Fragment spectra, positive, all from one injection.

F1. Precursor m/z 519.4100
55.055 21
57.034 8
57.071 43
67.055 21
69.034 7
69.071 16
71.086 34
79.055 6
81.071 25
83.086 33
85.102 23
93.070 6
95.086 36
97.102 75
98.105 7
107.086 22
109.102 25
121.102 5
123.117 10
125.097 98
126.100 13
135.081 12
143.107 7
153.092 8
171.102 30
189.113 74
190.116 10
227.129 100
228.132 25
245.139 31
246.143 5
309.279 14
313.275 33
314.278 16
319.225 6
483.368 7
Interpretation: Ion formula probably C28H56NO7+. RT = 7.9 min

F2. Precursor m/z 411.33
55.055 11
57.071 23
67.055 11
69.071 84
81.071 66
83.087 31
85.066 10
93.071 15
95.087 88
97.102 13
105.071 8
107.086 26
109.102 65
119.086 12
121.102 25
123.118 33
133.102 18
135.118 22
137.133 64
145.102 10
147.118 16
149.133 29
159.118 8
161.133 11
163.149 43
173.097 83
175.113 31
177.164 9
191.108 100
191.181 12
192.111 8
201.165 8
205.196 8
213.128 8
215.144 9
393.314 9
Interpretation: Low-mass fragments fit 163.149 C12H19+, 161.133 C12H17+, 159.118 C12H15+, 149.133 C11H17+, 147.118 C11H15+, 145.102 C11H13+, 137.133 C10H17+, 135.118 C10H15+, 133.102 C10H13+, 123.118 C9H15+, 121.102 C9H13+, 119.086 C9H11+, 109.102 C8H13+, 107.086 C8H11+, 105.071 C8H9+, 97.102 C7H13+, 95.087 C7H11+, 93.071 C7H9+, 85.066 C5H9O+, 83.087 C6H11+, 81.071 C6H9+, 69.071 C5H9+, 67.055 C5H7+, 57.071 C4H9+, 55.055 C4H7+. No confident formula. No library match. RT = 7.9 min

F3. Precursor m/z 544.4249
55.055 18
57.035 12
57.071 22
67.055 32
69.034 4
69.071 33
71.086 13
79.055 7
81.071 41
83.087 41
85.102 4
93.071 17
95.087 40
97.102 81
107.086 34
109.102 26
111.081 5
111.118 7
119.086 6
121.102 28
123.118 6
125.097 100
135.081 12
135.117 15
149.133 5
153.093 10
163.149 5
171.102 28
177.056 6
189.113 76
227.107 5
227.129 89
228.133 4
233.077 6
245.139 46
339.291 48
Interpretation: Low-mass fragments fit 171.102 C9H15O3+, 149.133 C11H17+, 135.117 C10H15+, 135.081 C9H11O+, 125.097 C8H13O+, 123.118 C9H15+, 121.102 C9H13+, 119.086 C9H11+, 111.118 C8H15+, 111.081 C7H11O+, 109.102 C8H13+, 107.086 C8H11+, 97.102 C7H13+, 95.087 C7H11+, 93.071 C7H9+, 83.087 C6H11+, 81.071 C6H9+, 79.055 C6H7+, 71.086 C5H11+, 69.071 C5H9+, 67.055 C5H7+, 57.035 C3H5O+, 55.055 C4H7+. No confident formula. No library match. RT = 7.9 min

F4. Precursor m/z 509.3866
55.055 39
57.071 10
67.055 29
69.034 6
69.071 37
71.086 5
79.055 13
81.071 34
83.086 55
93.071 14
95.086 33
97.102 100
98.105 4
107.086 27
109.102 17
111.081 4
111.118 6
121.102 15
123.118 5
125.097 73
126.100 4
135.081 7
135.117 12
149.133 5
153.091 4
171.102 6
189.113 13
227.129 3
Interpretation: Low-mass fragments fit 171.102 C9H15O3+, 135.117 C10H15+, 135.081 C9H11O+, 125.097 C8H13O+, 121.102 C9H13+, 111.118 C8H15+, 109.102 C8H13+, 107.086 C8H11+, 97.102 C7H13+, 95.086 C7H11+, 93.071 C7H9+, 83.086 C6H11+, 81.071 C6H9+, 79.055 C6H7+, 71.086 C5H11+, 69.071 C5H9+, 69.034 C4H5O+, 67.055 C5H7+, 57.071 C4H9+, 55.055 C4H7+. No confident formula. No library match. RT = 7.9 min

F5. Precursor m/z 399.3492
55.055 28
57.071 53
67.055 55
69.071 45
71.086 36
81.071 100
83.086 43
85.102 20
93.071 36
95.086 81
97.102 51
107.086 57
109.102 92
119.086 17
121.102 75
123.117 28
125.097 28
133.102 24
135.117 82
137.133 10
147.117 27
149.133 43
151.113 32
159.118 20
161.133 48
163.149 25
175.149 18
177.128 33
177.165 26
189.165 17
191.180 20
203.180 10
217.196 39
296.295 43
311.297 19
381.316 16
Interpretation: Low-mass fragments fit 163.149 C12H19+, 161.133 C12H17+, 159.118 C12H15+, 151.113 C10H15O+, 149.133 C11H17+, 147.117 C11H15+, 137.133 C10H17+, 135.117 C10H15+, 133.102 C10H13+, 125.097 C8H13O+, 123.117 C9H15+, 121.102 C9H13+, 119.086 C9H11+, 109.102 C8H13+, 107.086 C8H11+, 97.102 C7H13+, 95.086 C7H11+, 93.071 C7H9+, 85.102 C6H13+, 83.086 C6H11+, 81.071 C6H9+, 71.086 C5H11+, 69.071 C5H9+, 67.055 C5H7+, 57.071 C4H9+, 55.055 C4H7+. No confident formula. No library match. RT = 7.9 min

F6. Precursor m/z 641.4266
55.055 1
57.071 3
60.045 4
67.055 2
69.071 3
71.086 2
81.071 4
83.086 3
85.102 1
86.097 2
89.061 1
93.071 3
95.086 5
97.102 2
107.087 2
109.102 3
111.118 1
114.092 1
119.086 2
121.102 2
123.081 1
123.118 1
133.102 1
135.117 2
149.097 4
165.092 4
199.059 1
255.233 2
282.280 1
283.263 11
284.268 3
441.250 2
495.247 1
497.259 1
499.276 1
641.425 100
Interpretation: Low-mass fragments fit 149.097 C10H13O+, 135.117 C10H15+, 133.102 C10H13+, 123.118 C9H15+, 123.081 C8H11O+, 121.102 C9H13+, 119.086 C9H11+, 114.092 C6H12NO+, 111.118 C8H15+, 109.102 C8H13+, 107.087 C8H11+, 97.102 C7H13+, 95.086 C7H11+, 93.071 C7H9+, 89.061 C4H9O2+, 86.097 C5H12N+, 85.102 C6H13+, 83.086 C6H11+, 81.071 C6H9+, 71.086 C5H11+, 69.071 C5H9+, 67.055 C5H7+, 60.045 C2H6NO+, 57.071 C4H9+, 55.055 C4H7+. No confident formula. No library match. RT = 8.0 min

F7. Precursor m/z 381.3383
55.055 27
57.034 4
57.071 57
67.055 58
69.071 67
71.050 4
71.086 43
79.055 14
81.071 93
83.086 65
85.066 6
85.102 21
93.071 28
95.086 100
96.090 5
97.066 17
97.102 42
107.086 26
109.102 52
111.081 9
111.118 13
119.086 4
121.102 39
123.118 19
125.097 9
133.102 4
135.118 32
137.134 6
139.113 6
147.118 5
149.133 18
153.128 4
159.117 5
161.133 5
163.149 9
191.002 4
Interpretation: Low-mass fragments fit 163.149 C12H19+, 161.133 C12H17+, 149.133 C11H17+, 139.113 C9H15O+, 137.134 C10H17+, 135.118 C10H15+, 125.097 C8H13O+, 123.118 C9H15+, 121.102 C9H13+, 111.118 C8H15+, 111.081 C7H11O+, 109.102 C8H13+, 107.086 C8H11+, 97.102 C7H13+, 97.066 C6H9O+, 95.086 C7H11+, 93.071 C7H9+, 85.102 C6H13+, 85.066 C5H9O+, 83.086 C6H11+, 81.071 C6H9+, 79.055 C6H7+, 71.086 C5H11+, 69.071 C5H9+, 67.055 C5H7+, 57.071 C4H9+, 55.055 C4H7+. No confident formula. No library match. RT = 7.9 min

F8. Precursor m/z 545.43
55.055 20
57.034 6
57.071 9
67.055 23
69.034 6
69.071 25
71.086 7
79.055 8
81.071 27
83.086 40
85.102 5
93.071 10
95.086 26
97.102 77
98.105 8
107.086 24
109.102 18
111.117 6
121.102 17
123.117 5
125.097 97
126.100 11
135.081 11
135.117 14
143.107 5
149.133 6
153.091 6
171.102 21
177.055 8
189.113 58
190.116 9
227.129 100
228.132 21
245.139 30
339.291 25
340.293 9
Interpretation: Low-mass fragments fit 149.133 C11H17+, 143.107 C8H15O2+, 135.117 C10H15+, 135.081 C9H11O+, 125.097 C8H13O+, 123.117 C9H15+, 121.102 C9H13+, 111.117 C8H15+, 109.102 C8H13+, 107.086 C8H11+, 97.102 C7H13+, 95.086 C7H11+, 93.071 C7H9+, 83.086 C6H11+, 81.071 C6H9+, 79.055 C6H7+, 71.086 C5H11+, 69.071 C5H9+, 69.034 C4H5O+, 67.055 C5H7+, 57.071 C4H9+, 57.034 C3H5O+, 55.055 C4H7+. No confident formula. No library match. RT = 7.9 min

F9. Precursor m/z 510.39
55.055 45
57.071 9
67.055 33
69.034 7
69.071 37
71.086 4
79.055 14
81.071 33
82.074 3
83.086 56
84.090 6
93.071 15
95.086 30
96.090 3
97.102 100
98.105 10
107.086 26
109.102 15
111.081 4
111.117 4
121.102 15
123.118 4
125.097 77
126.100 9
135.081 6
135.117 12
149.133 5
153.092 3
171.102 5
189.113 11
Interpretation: Low-mass fragments fit 171.102 C9H15O3+, 135.117 C10H15+, 135.081 C9H11O+, 125.097 C8H13O+, 121.102 C9H13+, 109.102 C8H13+, 107.086 C8H11+, 97.102 C7H13+, 95.086 C7H11+, 93.071 C7H9+, 83.086 C6H11+, 81.071 C6H9+, 79.055 C6H7+, 69.071 C5H9+, 69.034 C4H5O+, 67.055 C5H7+, 57.071 C4H9+, 55.055 C4H7+. No confident formula. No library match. RT = 7.9 min

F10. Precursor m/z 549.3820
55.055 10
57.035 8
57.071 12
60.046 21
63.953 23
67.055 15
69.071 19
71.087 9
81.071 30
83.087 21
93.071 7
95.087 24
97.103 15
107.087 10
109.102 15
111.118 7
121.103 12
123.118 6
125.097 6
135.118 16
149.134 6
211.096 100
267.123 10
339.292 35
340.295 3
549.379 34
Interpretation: Low-mass fragments fit 109.102 C8H13+, 107.087 C8H11+, 71.087 C5H11+. No confident formula. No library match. RT = 7.9 min

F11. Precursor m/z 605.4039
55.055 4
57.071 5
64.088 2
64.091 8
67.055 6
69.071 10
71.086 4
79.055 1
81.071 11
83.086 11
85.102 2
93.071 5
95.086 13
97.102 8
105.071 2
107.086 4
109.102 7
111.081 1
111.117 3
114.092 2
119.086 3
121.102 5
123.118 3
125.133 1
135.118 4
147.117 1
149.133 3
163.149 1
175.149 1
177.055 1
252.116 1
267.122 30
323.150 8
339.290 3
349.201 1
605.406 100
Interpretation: Low-mass fragments fit 149.133 C11H17+, 135.118 C10H15+, 123.118 C9H15+, 121.102 C9H13+, 119.086 C9H11+, 114.092 C6H12NO+, 111.117 C8H15+, 109.102 C8H13+, 107.086 C8H11+, 105.071 C8H9+, 97.102 C7H13+, 95.086 C7H11+, 93.071 C7H9+, 85.102 C6H13+, 83.086 C6H11+, 81.071 C6H9+, 71.086 C5H11+, 69.071 C5H9+, 67.055 C5H7+, 57.071 C4H9+, 55.055 C4H7+. No confident formula. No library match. RT = 7.9 min

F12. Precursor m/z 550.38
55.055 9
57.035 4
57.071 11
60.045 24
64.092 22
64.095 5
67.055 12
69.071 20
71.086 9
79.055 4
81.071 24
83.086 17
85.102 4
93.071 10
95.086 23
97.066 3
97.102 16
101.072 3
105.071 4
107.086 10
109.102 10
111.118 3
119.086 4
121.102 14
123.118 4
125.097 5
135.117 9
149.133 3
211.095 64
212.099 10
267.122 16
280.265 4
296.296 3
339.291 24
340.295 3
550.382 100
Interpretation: Ion formula probably C30H54NaO7+. RT = 7.9 min

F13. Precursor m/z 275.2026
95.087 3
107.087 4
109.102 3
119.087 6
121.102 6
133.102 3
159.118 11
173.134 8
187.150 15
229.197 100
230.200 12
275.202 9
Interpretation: Low-mass fragments fit 173.134 C13H17+, 159.118 C12H15+, 121.102 C9H13+, 119.087 C9H11+. No confident formula. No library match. RT = 8.0 min

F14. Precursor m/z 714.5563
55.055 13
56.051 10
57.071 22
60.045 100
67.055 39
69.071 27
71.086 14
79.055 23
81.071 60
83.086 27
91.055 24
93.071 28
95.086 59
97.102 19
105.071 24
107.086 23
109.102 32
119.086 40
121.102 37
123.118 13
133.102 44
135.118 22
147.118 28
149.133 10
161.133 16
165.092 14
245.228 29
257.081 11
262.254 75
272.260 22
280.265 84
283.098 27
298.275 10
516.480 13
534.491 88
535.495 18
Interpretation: Low-mass fragments fit 161.133 C12H17+, 149.133 C11H17+, 147.118 C11H15+, 135.118 C10H15+, 133.102 C10H13+, 123.118 C9H15+, 121.102 C9H13+, 119.086 C9H11+, 109.102 C8H13+, 107.086 C8H11+, 105.071 C8H9+, 97.102 C7H13+, 95.086 C7H11+, 93.071 C7H9+, 91.055 C7H7+, 83.086 C6H11+, 81.071 C6H9+, 79.055 C6H7+, 71.086 C5H11+, 69.071 C5H9+, 67.055 C5H7+, 60.045 C2H6NO+, 57.071 C4H9+, 56.051 C3H6N+, 55.055 C4H7+. No confident formula. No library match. RT = 8.0 min

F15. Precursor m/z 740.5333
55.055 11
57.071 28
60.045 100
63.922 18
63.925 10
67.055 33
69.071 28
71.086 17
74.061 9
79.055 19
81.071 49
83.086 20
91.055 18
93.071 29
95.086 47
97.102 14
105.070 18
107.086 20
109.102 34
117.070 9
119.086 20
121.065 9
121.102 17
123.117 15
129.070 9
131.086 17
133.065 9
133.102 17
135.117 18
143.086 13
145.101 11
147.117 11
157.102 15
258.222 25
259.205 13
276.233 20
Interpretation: Low-mass fragments fit 157.102 C12H13+, 147.117 C11H15+, 145.101 C11H13+, 143.086 C11H11+, 135.117 C10H15+, 133.102 C10H13+, 131.086 C10H11+, 129.070 C10H9+, 123.117 C9H15+, 121.102 C9H13+, 121.065 C8H9O+, 119.086 C9H11+, 117.070 C9H9+, 109.102 C8H13+, 107.086 C8H11+, 105.070 C8H9+, 97.102 C7H13+, 95.086 C7H11+, 93.071 C7H9+, 91.055 C7H7+, 83.086 C6H11+, 81.071 C6H9+, 79.055 C6H7+, 74.061 C3H8NO+, 71.086 C5H11+, 69.071 C5H9+, 67.055 C5H7+, 60.045 C2H6NO+, 57.071 C4H9+, 55.055 C4H7+. No confident formula. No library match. RT = 8.0 min

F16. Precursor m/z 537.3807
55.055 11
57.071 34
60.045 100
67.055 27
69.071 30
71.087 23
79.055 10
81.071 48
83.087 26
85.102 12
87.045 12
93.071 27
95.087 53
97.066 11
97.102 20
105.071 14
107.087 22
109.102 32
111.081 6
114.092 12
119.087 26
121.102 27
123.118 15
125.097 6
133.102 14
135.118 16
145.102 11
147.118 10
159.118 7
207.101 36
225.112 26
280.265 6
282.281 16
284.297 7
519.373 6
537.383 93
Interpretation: Low-mass fragments fit 147.118 C11H15+, 145.102 C11H13+, 135.118 C10H15+, 133.102 C10H13+, 125.097 C8H13O+, 123.118 C9H15+, 121.102 C9H13+, 119.087 C9H11+, 114.092 C6H12NO+, 111.081 C7H11O+, 109.102 C8H13+, 107.087 C8H11+, 105.071 C8H9+, 97.066 C6H9O+, 95.087 C7H11+, 93.071 C7H9+, 87.045 C4H7O2+, 85.102 C6H13+, 83.087 C6H11+, 81.071 C6H9+, 79.055 C6H7+, 71.087 C5H11+, 69.071 C5H9+, 67.055 C5H7+, 60.045 C2H6NO+, 55.055 C4H7+. No confident formula. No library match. RT = 8.0 min

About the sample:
Sample origin: Euphorbiaceae
Mass spectrometer: Q-Exactive Plus
Study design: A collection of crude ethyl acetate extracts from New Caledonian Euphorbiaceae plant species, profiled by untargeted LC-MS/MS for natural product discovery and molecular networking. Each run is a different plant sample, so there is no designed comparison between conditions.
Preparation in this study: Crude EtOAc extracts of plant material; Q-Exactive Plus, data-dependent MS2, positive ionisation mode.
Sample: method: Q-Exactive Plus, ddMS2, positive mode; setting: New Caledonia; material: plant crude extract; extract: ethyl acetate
Title: New Caledonian Euphorbiaceae part1
